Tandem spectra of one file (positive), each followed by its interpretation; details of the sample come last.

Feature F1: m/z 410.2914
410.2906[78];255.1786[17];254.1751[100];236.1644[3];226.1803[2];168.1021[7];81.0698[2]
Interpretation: Best ion formula, uncertain: C23H40NO5+. This scan alone may not settle the call. Retention time: 3.8 min.
Peaks:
- m/z 168.1021 C9H14NO2+
- m/z 254.1751 C14H24NO3+
- m/z 410.2906 precursor

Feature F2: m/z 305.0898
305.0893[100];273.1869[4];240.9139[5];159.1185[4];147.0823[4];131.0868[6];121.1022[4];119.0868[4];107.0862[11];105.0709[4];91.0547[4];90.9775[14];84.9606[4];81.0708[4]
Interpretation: Best ion formula, uncertain: C16H14N2NaO3+. Retention time: 3.6 min.

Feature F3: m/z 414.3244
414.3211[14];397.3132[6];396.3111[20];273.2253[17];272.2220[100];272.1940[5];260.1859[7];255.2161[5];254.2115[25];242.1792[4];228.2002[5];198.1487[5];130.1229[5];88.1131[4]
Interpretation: Best ion formula, uncertain: C23H44NO5+. This scan alone may not settle the call. Retention time: 3.7 min.
Peaks:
- m/z 88.1131 C5H14N+
- m/z 130.1229 C7H16NO+
- m/z 198.1487 C11H20NO2+
- m/z 254.2115 C15H28NO2+
- m/z 260.1859 C13H26NO4+
- m/z 272.2220 C15H30NO3+
- m/z 396.3111 C23H42NO4+
- m/z 414.3211 precursor

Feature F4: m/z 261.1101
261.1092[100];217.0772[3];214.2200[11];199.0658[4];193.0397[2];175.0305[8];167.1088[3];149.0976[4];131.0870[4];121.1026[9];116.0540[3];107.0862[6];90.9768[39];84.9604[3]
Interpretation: Best ion formula, uncertain: C13H18NaO4+. This scan alone may not settle the call. Retention time: 3.8 min.

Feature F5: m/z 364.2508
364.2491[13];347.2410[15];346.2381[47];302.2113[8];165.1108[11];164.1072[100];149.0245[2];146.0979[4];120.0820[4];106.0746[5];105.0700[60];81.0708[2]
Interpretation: Best ion formula, uncertain: C21H34NO4+. Retention time: 3.7 min.
Peaks:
- m/z 105.0700 C8H9+
- m/z 164.1072 C10H14NO+
- m/z 302.2113 C19H28NO2+
- m/z 346.2381 C21H32NO3+
- m/z 364.2491 precursor

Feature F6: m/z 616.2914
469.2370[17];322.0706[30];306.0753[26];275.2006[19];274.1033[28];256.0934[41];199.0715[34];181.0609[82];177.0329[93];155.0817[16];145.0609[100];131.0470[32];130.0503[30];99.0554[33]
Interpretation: Small ions: 145.0609 C5H9N2O3+, 130.0503 C5H8NO3+, 99.0554 C4H7N2O+. No formula scored well. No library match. Retention time: 3.6 min.

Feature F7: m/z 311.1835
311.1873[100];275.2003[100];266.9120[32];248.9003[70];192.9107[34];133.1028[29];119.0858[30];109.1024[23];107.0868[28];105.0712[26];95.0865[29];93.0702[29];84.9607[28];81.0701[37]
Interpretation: Small ions: 119.0858 C9H11+, 95.0865 C7H11+, 93.0702 C7H9+, 81.0701 C6H9+. No formula scored well. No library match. Retention time: 3.5 min.

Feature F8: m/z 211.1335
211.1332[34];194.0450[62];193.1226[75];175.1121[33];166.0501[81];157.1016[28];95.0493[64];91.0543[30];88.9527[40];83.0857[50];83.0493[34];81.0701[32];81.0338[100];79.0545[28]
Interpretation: Tentatively 2-furan-octanoic acid, O=C(O)CCCCCCCc1ccco1 (C12H18O3, [M+H]+). Retention time: 3.6 min.
Chance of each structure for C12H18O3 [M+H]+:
- 2-furan-octanoic acid, O=C(O)CCCCCCCc1ccco1: 0.52
- something else: 0.48
Peaks:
- m/z 79.0545 C6H7+
- m/z 81.0338 C5H5O+
- m/z 81.0701 C6H9+
- m/z 83.0493 C5H7O+
- m/z 83.0857 C6H11+
- m/z 91.0543 C7H7+
- m/z 95.0493 C6H7O+
- m/z 157.1016 C12H13+
- m/z 175.1121 C12H15O+
- m/z 193.1226 C12H17O2+
- m/z 211.1332 precursor

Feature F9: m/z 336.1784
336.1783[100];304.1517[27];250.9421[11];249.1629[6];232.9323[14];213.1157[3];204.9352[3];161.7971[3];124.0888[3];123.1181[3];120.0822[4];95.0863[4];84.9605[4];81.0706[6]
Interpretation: Best ion formula, uncertain: C16H27NNaO5+. This ion alone may not settle the call. Retention time: 3.7 min.

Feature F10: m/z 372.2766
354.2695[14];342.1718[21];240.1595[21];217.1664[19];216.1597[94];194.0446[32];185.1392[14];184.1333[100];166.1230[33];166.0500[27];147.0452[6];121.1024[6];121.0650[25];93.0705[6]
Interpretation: Best ion formula, uncertain: C20H38NO5+. This scan alone may not settle the call. Retention time: 3.8 min.
Peaks:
- m/z 93.0705 C7H9+
- m/z 121.0650 C8H9O+
- m/z 147.0452 C9H7O2+
- m/z 166.0500 C8H8NO3+
- m/z 166.1230 C10H16NO+
- m/z 184.1333 C10H18NO2+
- m/z 216.1597 C11H22NO3+
- m/z 240.1595 C13H22NO3+

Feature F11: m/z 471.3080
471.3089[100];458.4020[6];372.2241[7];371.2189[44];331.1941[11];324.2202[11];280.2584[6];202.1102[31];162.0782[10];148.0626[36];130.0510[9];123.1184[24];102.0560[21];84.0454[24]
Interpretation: Best ion formula, uncertain: C24H43N2O7+. This scan alone may not settle the call. Retention time: 3.7 min.
Peaks:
- m/z 84.0454 C4H6NO+
- m/z 102.0560 C4H8NO2+
- m/z 148.0626 C8H8N2O+•
- m/z 162.0782 C9H10N2O+•
- m/z 202.1102 C12H14N2O+•
- m/z 324.2202 C21H28N2O+•
- m/z 371.2189 C18H31N2O6+
- m/z 471.3089 precursor

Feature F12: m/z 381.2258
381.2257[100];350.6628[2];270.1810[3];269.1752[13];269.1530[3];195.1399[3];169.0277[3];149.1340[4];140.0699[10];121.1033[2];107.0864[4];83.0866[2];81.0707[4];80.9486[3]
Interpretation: Best ion formula, uncertain: C21H33O6+. This scan alone may not settle the call. Retention time: 3.6 min.

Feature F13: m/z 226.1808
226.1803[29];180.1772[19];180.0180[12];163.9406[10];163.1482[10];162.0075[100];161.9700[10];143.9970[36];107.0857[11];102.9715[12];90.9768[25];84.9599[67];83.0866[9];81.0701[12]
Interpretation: Ion formula C13H24NO2+; adduct and structure open. This scan alone may not settle the call. Some main peaks are unassigned, so the spectrum may be mixed. Retention time: 3.7 min.

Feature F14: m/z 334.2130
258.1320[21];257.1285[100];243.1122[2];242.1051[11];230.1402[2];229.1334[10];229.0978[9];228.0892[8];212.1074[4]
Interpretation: Best ion formula, uncertain: C18H28N3O3+. Retention time: 3.6 min.
Peaks:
- m/z 229.1334 C14H17N2O+
- m/z 257.1285 C15H17N2O2+

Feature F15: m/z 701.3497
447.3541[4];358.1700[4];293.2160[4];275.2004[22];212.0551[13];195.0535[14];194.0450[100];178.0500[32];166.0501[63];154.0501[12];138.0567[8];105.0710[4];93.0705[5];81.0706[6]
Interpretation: Ranked ion formulas (unconfirmed): C40H47F2N4O5+ 0.52. The first would be C40H46F2N4O5 as [M+H]+. Assuming C40H47F2N4O5+: fragment formulas: 212.0551 C9H10NO5+, 195.0535 C4H8FN4O4+, 194.0450 C9H8NO4+, 178.0500 C9H8NO3+, 166.0501 C8H8NO3+, 154.0501 C7H8NO3+, 138.0567 C4H9FNO3+, 81.0706 C6H9+. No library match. Retention time: 3.8 min.

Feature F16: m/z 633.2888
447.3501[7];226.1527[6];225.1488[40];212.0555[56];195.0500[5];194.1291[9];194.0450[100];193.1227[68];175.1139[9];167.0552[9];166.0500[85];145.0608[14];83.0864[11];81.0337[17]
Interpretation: Small ions: 145.0608 C5H9N2O3+, 83.0864 C6H11+, 81.0337 C5H5O+. No formula scored well. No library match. Retention time: 3.7 min.

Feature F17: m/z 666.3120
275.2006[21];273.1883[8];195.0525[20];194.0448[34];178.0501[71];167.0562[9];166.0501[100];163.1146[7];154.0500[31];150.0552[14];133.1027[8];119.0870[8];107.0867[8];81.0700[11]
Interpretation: Small ions: 81.0700 C6H9+. No formula scored well. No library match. Retention time: 3.8 min.

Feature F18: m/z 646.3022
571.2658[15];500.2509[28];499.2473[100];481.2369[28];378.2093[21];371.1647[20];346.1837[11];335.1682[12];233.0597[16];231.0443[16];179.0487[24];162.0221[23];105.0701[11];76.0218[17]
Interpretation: Small ions: 105.0701 C8H9+. No formula scored well. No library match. Retention time: 3.7 min.

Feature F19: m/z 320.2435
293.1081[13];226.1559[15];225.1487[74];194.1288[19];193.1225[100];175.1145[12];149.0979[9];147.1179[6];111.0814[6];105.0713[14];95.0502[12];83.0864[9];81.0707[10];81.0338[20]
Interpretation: Small ions: 111.0814 C7H11O+, 83.0864 C6H11+, 81.0707 C6H9+, 81.0338 C5H5O+. Ranked ion formulas (unconfirmed): C16H34NO5+ 0.30. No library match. Retention time: 3.8 min.

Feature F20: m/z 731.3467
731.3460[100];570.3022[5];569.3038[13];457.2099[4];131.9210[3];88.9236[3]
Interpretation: Best ion formula, uncertain: C33H56NaO16+. This ion alone may not settle the call. Retention time: 3.6 min.

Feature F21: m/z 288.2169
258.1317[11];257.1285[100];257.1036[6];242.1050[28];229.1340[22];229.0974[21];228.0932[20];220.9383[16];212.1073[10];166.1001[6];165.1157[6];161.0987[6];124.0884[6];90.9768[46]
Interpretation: Best ion formula, uncertain: C15H30NO4+. The call may need more than this one scan. Some main peaks are unassigned, so the spectrum may be mixed. Retention time: 3.6 min.

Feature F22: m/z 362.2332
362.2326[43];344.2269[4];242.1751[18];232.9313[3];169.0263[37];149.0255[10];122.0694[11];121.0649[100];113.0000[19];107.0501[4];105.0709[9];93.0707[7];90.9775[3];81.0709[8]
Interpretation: Likely formula C21H31NO4 ([M+H]+, ion C21H32NO4+). Retention time: 3.6 min.
Peaks:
- m/z 81.0709 C6H9+
- m/z 93.0707 C7H9+
- m/z 105.0709 C8H9+
- m/z 121.0649 C8H9O+
- m/z 242.1751 C13H24NO3+
- m/z 362.2326 precursor

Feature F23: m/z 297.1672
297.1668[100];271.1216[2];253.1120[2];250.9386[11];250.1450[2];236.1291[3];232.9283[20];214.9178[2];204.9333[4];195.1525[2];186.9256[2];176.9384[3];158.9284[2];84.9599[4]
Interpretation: Reads as inorganic or metal-containing ion. Retention time: 3.8 min.

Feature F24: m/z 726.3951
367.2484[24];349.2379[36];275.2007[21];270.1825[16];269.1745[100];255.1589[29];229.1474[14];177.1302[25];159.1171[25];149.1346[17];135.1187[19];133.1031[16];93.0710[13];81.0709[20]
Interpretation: Best ion formula, uncertain: C33H60NO16+. Retention time: 3.6 min.
Peaks:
- m/z 81.0709 C6H9+
- m/z 159.1171 C12H15+
- m/z 229.1474 C15H19NO+•
- m/z 255.1589 C14H23O4+
- m/z 269.1745 C15H25O4+
- m/z 275.2007 C18H27O2+
- m/z 349.2379 C21H33O4+
- m/z 367.2484 C21H35O5+

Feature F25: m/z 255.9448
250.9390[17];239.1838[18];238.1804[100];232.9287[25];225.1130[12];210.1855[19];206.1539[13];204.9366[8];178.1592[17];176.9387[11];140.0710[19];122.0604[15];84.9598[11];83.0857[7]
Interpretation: Reads as inorganic or metal-containing ion. This scan alone may not settle the call. Retention time: 3.8 min.

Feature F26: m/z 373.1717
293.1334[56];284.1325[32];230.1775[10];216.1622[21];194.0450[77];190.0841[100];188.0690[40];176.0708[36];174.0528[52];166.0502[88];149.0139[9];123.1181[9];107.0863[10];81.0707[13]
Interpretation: Small ions: 107.0863 C8H11+, 81.0707 C6H9+. Ranked ion formulas (unconfirmed): C15H25N4O7+ 0.09. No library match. Retention time: 3.5 min.

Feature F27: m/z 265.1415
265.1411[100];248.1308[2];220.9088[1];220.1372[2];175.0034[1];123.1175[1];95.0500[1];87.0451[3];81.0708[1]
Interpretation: Likely formula C13H22O4 ([M+Na]+, ion C13H22NaO4+). This ion alone may not settle the call. Retention time: 3.6 min.
Peaks:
- m/z 81.0708 C6H9+
- m/z 87.0451 C4H7O2+
- m/z 95.0500 C6H7O+
- m/z 123.1175 C9H15+
- m/z 265.1411 precursor

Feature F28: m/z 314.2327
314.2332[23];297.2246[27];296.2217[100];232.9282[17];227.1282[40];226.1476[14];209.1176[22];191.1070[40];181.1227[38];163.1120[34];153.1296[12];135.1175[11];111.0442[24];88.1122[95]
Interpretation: Best ion formula, uncertain: C17H32NO4+. Retention time: 3.8 min.
Peaks:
- m/z 88.1122 C5H14N+
- m/z 111.0442 C6H7O2+
- m/z 135.1175 C10H15+
- m/z 163.1120 C11H15O+
- m/z 181.1227 C11H17O2+
- m/z 227.1282 C12H19O4+
- m/z 296.2217 C17H30NO3+
- m/z 314.2332 precursor

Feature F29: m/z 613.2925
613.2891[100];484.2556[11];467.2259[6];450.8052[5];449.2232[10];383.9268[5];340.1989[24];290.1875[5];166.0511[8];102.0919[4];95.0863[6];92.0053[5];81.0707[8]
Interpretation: Small ions: 102.0919 C5H12NO+, 95.0863 C7H11+, 81.0707 C6H9+. No formula scored well. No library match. Retention time: 3.7 min.

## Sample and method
Organism or sample type: Zea mays
MS platform: Q-Exactive
Preparation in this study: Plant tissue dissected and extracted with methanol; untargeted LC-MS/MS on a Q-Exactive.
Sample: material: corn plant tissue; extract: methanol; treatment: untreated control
Data set: Corn-Bacillus Interaction V
Keywords: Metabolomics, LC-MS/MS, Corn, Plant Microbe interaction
